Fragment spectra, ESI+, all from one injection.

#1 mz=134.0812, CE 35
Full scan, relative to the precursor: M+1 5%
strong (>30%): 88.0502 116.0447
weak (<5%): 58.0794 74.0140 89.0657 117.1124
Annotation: Tentative composition C5H12NO3+. Some main peaks are unassigned, so the spectrum may be mixed. RT = 378 s

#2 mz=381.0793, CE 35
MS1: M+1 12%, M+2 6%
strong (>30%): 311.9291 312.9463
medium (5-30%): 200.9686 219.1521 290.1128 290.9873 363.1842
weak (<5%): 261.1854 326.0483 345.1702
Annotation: Reads as inorganic or metal-containing ion. RT = 379 s

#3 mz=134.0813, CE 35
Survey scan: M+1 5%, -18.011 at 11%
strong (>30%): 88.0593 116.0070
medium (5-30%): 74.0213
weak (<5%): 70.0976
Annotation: Tentative composition C5H12NO3+. Some main peaks are unassigned, so the spectrum may be mixed. RT = 380 s

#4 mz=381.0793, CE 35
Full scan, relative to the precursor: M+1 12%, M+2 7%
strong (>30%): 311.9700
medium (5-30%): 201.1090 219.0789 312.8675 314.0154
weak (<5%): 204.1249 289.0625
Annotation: Reads as inorganic or metal-containing ion. This scan alone may not settle the call. RT = 383 s

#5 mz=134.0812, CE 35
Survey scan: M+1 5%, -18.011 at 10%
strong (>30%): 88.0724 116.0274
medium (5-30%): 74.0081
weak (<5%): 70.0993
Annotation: Tentative composition C5H12NO3+. Some main peaks are unassigned, so the spectrum may be mixed. RT = 383 s

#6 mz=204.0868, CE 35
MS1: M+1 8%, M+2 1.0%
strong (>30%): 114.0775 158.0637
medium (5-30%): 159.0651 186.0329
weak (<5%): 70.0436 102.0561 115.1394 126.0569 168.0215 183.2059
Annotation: Tentative composition C8H14NO5+. The call may need more than this one scan. Some main peaks are unassigned, so the spectrum may be mixed. RT = 384 s

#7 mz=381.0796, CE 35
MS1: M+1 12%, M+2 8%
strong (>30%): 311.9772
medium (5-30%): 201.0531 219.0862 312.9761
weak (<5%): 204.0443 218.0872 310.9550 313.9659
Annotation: Reads as inorganic or metal-containing ion. RT = 385 s

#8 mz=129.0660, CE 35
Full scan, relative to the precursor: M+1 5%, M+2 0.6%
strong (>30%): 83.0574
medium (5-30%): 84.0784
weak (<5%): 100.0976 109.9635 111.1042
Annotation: Tentative composition C5H9N2O2+. RT = 386 s

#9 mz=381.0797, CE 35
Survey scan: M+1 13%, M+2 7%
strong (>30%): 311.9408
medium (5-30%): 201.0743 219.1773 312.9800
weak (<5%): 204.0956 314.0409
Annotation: Reads as inorganic or metal-containing ion. RT = 386 s

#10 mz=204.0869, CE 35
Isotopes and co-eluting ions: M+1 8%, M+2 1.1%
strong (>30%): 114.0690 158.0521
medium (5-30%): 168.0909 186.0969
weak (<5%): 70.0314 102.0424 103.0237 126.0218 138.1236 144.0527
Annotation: Tentative composition C8H14NO5+. This ion alone may not settle the call. Some main peaks are unassigned, so the spectrum may be mixed. RT = 387 s

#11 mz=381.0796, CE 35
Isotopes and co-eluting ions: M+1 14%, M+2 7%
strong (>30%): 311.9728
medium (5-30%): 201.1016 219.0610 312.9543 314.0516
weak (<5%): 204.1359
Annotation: Reads as inorganic or metal-containing ion. RT = 388 s

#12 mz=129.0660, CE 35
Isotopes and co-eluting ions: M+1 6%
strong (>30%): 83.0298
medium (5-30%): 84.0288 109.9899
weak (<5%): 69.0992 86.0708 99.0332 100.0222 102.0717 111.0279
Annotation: Tentative composition C5H9N2O2+. This scan alone may not settle the call. Some main peaks are unassigned, so the spectrum may be mixed. RT = 388 s

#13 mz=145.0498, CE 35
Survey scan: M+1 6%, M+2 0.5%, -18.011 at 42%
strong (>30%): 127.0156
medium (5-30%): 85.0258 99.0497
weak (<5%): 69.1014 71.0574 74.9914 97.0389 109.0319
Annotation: Tentative composition C6H9O4+. This scan alone may not settle the call. Some main peaks are unassigned, so the spectrum may be mixed. RT = 388 s

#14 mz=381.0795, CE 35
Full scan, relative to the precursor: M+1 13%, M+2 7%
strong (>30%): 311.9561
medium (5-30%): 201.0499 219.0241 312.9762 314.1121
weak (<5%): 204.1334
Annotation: Reads as inorganic or metal-containing ion. RT = 389 s

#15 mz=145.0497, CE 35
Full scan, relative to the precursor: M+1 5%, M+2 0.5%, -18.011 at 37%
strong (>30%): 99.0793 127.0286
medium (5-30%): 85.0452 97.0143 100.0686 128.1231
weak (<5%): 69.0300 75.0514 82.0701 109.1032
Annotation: Tentative composition C6H9O4+. This scan alone may not settle the call. Some main peaks are unassigned, so the spectrum may be mixed. RT = 389 s

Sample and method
Listed for the study as a whole: Jatropha curcas, blank sample
Instrument: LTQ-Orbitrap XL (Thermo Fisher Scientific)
Sample: organism: Jatropha curcas; tissue: fruit; isolate: KDRI2022_SE15_JC0002; dev stage: stage 2
Title: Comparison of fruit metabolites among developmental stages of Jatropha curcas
